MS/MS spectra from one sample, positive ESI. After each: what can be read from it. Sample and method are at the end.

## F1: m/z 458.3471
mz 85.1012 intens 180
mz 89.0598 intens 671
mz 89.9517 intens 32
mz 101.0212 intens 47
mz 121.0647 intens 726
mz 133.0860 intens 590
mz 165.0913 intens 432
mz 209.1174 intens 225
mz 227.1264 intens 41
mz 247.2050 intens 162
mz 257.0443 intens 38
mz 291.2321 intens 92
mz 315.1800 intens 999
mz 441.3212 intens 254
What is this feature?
[M+NH4]+ of C25H44O6; a weak lead is CCCCCCCCCc1ccc(OCCOCCOCCOCCOCCO)cc1 or something close to it. Class: Benzene and substituted derivatives. Estimated probability 0.51. Retention time: 323 s.
Chance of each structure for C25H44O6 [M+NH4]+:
  CCCCCCC(C)(C)c1ccc(OCCOCCOCCOCCOCCO)cc1 (0.28)
  CCCCCCCCCc1ccc(OCCOCCOCCOCCOCCO)cc1 (0.14)
  other (0.58)
Peak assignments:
  85.1012: C6H13+
  121.0647: C8H9O+
  165.0913: C10H13O2+
  209.1174: C12H17O3+
  247.2050: C17H27O+
  315.1800: C16H27O6+ (loss of C9H21N)
  441.3212: C25H45O6+ (loss of NH3)

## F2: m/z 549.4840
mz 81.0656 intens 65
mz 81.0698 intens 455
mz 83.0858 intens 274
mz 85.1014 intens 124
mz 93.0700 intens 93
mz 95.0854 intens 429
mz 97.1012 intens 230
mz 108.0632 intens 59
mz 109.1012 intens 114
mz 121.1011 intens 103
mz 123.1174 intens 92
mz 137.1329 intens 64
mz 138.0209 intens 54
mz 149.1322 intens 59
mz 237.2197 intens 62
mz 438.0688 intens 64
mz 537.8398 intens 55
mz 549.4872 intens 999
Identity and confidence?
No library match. Formula candidates: C30H65N2O6+ 0.31. Small ions: 149.1322 C11H17+, 137.1329 C10H17+, 123.1174 C9H15+, 121.1011 C9H13+, 109.1012 C8H13+, 97.1012 C7H13+, 95.0854 C7H11+, 93.0700 C7H9+, 85.1014 C6H13+, 83.0858 C6H11+, 81.0698 C6H9+. Retention time: 325 s.

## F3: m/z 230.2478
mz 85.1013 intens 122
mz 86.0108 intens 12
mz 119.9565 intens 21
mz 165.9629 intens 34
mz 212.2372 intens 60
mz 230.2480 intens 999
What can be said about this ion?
Likely formula C14H31NO ([M+H]+, ion C14H32NO+). Estimated probability 0.81. Retention time: 304 s.
Peak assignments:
  85.1013: C6H13+ (loss of C8H19NO)
  212.2372: C14H30N+ (loss of H2O)
  230.2480: precursor

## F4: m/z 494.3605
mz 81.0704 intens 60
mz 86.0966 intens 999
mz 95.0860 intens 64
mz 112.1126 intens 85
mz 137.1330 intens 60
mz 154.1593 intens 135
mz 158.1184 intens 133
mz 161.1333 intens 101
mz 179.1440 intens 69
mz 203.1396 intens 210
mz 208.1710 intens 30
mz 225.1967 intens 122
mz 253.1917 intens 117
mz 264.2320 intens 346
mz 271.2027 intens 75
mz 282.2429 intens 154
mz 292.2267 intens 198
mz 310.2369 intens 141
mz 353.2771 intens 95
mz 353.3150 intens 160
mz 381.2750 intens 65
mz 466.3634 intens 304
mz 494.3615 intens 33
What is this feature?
Likely formula C27H47N3O5 ([M+H]+, ion C27H48N3O5+). Estimated probability 0.81. Retention time: 316 s.
Peak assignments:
  81.0704: C6H9+
  86.0966: C5H12N+
  95.0860: C7H11+
  112.1126: C7H14N+
  137.1330: C10H17+
  154.1593: C10H20N+
  158.1184: C8H16NO2+
  161.1333: C12H17+
  179.1440: C12H19O+
  203.1396: C9H19N2O3+
  225.1967: C13H25N2O+
  253.1917: C14H25N2O2+
  264.2320: C17H30NO+
  282.2429: C17H32NO2+
  292.2267: C18H30NO2+
  310.2369: C18H32NO3+ (loss of C9H16N2O2)
  381.2750: C21H37N2O4+ (loss of C6H11NO)
  466.3634: C26H48N3O4+ (loss of CO)
  494.3615: precursor

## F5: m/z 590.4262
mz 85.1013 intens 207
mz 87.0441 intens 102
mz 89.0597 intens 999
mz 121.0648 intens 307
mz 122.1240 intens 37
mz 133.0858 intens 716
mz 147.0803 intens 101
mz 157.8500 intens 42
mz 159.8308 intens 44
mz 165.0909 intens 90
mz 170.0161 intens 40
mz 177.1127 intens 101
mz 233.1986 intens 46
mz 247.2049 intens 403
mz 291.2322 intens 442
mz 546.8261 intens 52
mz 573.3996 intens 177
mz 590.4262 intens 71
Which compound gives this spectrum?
[M+NH4]+ of C31H56O9; a weak lead is CCCCCCCCCc1ccc(OCCOCCOCCOCCOCCOCCOCCOCCO)cc1 or something close to it. Class: Phenol ethers. Estimated probability 0.52. Retention time: 322 s.
Chance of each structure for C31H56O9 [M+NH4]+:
  CCCCCCCCCc1ccc(OCCOCCOCCOCCOCCOCCOCCOCCO)cc1 (0.30)
  CCCCCCC(C)(C)c1ccc(OCCOCCOCCOCCOCCOCCOCCOCCO)cc1 (0.20)
  other (0.50)
Peak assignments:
  85.1013: C6H13+
  87.0441: C4H7O2+
  121.0648: C8H9O+
  147.0803: C10H11O+
  165.0909: C10H13O2+
  247.2049: C17H27O+
  291.2322: C19H31O2+
  573.3996: C31H57O9+ (loss of NH3)
  590.4262: precursor

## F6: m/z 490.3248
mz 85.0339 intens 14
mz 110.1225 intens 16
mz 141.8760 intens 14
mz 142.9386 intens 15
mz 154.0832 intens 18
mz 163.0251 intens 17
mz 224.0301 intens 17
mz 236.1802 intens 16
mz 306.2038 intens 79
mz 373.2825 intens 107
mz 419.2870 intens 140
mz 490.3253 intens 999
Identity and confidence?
Likely formula C25H45N3O5 ([M+Na]+, ion C25H45N3NaO5+). Estimated probability 0.76. Retention time: 306 s.
Peak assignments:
  306.2038: C16H29NNaO3+ (loss of C9H16N2O2)
  373.2825: C21H38N2NaO2+ (loss of C4H7NO3)
  419.2870: C22H40N2NaO4+ (loss of C3H5NO)
  490.3253: precursor

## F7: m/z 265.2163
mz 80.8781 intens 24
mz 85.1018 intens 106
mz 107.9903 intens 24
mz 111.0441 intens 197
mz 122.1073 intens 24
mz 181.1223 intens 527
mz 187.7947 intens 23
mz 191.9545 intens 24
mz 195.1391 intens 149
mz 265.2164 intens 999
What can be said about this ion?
Tentatively Resorstatin, CCCCCCc1c(O)cc(CCCCC)cc1O (C17H28O2, [M+H]+). Class: Phenols. Estimated probability 0.59. Retention time: 316 s.
Chance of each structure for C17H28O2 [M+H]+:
  Resorstatin, CCCCCCc1c(O)cc(CCCCC)cc1O (0.59)
  4-hexyl-5-pentylbenzene-1,2-diol, CCCCCCc1cc(O)c(O)cc1CCCCC (0.03)
  other (0.38)
Peak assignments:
  85.1018: C6H13+ (loss of C11H16O2)
  111.0441: C6H7O2+ (loss of C11H22)
  181.1223: C11H17O2+ (loss of C6H12)
  265.2164: precursor

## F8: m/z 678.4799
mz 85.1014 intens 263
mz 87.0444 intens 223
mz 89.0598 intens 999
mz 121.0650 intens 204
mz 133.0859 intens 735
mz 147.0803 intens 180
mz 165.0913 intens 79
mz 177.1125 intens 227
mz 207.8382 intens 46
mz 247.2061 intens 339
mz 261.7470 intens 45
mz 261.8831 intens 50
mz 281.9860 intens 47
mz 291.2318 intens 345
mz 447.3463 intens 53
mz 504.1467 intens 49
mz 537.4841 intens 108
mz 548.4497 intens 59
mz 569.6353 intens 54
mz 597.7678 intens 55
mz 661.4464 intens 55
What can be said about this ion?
[M+NH4]+ of C35H64O11; a weak lead is CCCCCCCCCc1ccc(OCCOCCOCCOCCOCCOCCOCCOCCOCCOCCO)cc1 or something close to it. Estimated probability 0.52. Retention time: 321 s.
Chance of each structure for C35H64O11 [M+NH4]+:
  CCCCCCCCCc1ccc(OCCOCCOCCOCCOCCOCCOCCOCCOCCOCCO)cc1 (0.17)
  CCCCCCC(C)(C)c1ccc(OCCOCCOCCOCCOCCOCCOCCOCCOCCOCCO)cc1 (0.14)
  CC(C)CC(C)CC(C)c1ccc(OCCOCCOCCOCCOCCOCCOCCOCCOCCOCCO)cc1 (0.06)
  other (0.63)
Peak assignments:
  85.1014: C6H13+
  87.0444: C4H7O2+
  89.0598: C4H9O2+
  121.0650: C8H9O+
  133.0859: C6H13O3+
  147.0803: C10H11O+
  165.0913: C10H13O2+
  177.1125: C8H17O4+
  247.2061: C17H27O+
  291.2318: C19H31O2+

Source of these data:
Source: Pseudomonas sp. 1606 and Bacillus
Instrument: Q Exactive
Preparation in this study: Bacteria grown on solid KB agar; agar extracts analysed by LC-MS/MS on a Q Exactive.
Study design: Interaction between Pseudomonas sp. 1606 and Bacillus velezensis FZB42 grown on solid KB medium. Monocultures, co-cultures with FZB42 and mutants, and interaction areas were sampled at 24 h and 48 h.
Time: 48 h
Strain: FZB42
Study: Pseud Bac interaction
Keywords: Bacterial interactions
